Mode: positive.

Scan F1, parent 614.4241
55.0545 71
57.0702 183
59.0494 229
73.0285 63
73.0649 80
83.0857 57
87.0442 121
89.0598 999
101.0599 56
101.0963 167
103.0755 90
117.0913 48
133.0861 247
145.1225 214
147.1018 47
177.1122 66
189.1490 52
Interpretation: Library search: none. Tentative formulas, best first: C31H61NNaO9+ (score 0.21, explains 100%); C33H60NO9+ (score 0.08, explains 100%). By mass alone: 103.0755 C5H11O2+, 101.0963 C6H13O+, 101.0599 C5H9O2+, 89.0598 C4H9O2+, 87.0442 C4H7O2+, 83.0857 C6H11+, 73.0649 C4H9O+, 73.0285 C3H5O2+, 59.0494 C3H7O+, 57.0702 C4H9+, 55.0545 C4H7+. It comes off at 1158 s.

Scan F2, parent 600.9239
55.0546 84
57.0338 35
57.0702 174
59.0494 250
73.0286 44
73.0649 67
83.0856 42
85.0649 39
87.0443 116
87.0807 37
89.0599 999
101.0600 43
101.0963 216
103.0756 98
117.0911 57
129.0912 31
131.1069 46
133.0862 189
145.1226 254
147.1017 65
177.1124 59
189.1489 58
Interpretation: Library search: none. No confident formula. By mass alone: 145.1226 C8H17O2+, 133.0862 C6H13O3+, 103.0756 C5H11O2+, 101.0963 C6H13O+, 89.0599 C4H9O2+, 87.0443 C4H7O2+, 73.0649 C4H9O+, 59.0494 C3H7O+, 57.0702 C4H9+, 55.0546 C4H7+. It comes off at 1157 s.

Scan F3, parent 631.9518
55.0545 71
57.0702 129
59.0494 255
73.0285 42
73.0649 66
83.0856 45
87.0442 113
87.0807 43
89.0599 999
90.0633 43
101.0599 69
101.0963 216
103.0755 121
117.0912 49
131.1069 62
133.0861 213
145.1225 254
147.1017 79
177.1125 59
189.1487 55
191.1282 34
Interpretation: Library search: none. No confident formula. By mass alone: 131.1069 C7H15O2+, 103.0755 C5H11O2+, 101.0963 C6H13O+, 101.0599 C5H9O2+, 89.0599 C4H9O2+, 87.0442 C4H7O2+, 73.0649 C4H9O+, 59.0494 C3H7O+, 57.0702 C4H9+, 55.0545 C4H7+. It comes off at 1158 s.

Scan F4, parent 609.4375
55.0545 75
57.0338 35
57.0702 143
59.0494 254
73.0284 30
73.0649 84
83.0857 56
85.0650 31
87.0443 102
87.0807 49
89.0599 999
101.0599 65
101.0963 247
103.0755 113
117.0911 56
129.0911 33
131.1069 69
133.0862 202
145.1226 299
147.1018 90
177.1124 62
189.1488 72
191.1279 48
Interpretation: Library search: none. Tentative formulas, best first: C35H61O8+ (score 0.77, explains 100%). Top candidate: [M+H]+ of C35H60O8. If C35H61O8+: peaks explained: 191.1279 C9H19O4+, 189.1488 C10H21O3+, 147.1018 C7H15O3+, 145.1226 C8H17O2+, 131.1069 C7H15O2+, 117.0911 C6H13O2+, 103.0755 C5H11O2+, 101.0963 C6H13O+, 101.0599 C5H9O2+, 87.0807 C5H11O+, 87.0443 C4H7O2+, 83.0857 C6H11+, 73.0649 C4H9O+, 59.0494 C3H7O+, 57.0702 C4H9+, 55.0545 C4H7+. It comes off at 1157 s.

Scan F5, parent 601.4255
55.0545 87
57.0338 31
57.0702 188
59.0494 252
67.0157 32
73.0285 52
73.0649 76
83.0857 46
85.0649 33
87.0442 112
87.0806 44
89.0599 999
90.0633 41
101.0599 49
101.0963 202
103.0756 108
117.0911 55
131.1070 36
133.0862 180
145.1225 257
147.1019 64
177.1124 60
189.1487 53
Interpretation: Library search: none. No confident formula. By mass alone: 147.1019 C7H15O3+, 145.1225 C8H17O2+, 133.0862 C6H13O3+, 103.0756 C5H11O2+, 101.0963 C6H13O+, 89.0599 C4H9O2+, 87.0442 C4H7O2+, 73.0649 C4H9O+, 73.0285 C3H5O2+, 59.0494 C3H7O+, 57.0702 C4H9+, 55.0545 C4H7+. It comes off at 1158 s.

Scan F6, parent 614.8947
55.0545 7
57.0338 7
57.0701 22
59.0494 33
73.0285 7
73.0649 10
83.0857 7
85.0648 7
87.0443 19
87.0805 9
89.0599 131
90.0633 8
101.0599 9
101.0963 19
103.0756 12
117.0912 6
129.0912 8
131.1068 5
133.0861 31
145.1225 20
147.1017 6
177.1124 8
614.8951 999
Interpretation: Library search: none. No confident formula. By mass alone: 133.0861 C6H13O3+, 129.0912 C7H13O2+, 103.0756 C5H11O2+, 101.0963 C6H13O+, 101.0599 C5H9O2+, 89.0599 C4H9O2+, 87.0443 C4H7O2+, 83.0857 C6H11+, 73.0649 C4H9O+, 73.0285 C3H5O2+, 59.0494 C3H7O+, 57.0701 C4H9+, 57.0338 C3H5O+, 55.0545 C4H7+. It comes off at 1157 s.

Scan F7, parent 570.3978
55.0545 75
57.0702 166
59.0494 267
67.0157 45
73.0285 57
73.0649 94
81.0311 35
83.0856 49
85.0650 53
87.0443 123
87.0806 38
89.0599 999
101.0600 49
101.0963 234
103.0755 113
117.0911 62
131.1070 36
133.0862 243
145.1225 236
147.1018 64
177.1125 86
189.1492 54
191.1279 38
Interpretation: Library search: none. Tentative formulas, best first: C31H56NO8+ (score 0.22, explains 97%). By mass alone: 133.0862 C6H13O3+, 103.0755 C5H11O2+, 101.0963 C6H13O+, 89.0599 C4H9O2+, 87.0443 C4H7O2+, 85.0650 C5H9O+, 73.0649 C4H9O+, 73.0285 C3H5O2+, 59.0494 C3H7O+, 57.0702 C4H9+, 55.0545 C4H7+. It comes off at 1160 s.

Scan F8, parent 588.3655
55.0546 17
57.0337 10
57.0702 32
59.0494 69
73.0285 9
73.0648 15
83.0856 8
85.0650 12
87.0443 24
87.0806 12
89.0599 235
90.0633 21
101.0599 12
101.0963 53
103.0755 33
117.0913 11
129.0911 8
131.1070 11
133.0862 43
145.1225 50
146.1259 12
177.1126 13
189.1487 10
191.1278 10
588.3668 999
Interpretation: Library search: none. Tentative formulas, best first: C30H55NO8P+ (score 0.31, explains 92%). By mass alone: 133.0862 C6H13O3+, 103.0755 C5H11O2+, 101.0963 C6H13O+, 101.0599 C5H9O2+, 89.0599 C4H9O2+, 87.0806 C5H11O+, 87.0443 C4H7O2+, 59.0494 C3H7O+, 57.0702 C4H9+, 55.0546 C4H7+. It comes off at 1160 s.

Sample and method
MS platform: Q Exactive HF
Preparation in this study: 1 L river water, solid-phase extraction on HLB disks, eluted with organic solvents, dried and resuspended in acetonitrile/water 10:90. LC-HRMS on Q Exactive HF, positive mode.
Setting: river, Luxembourg monitoring
Material: river surface water
Method: LC-HRMS Q Exactive HF, positive mode
Extract: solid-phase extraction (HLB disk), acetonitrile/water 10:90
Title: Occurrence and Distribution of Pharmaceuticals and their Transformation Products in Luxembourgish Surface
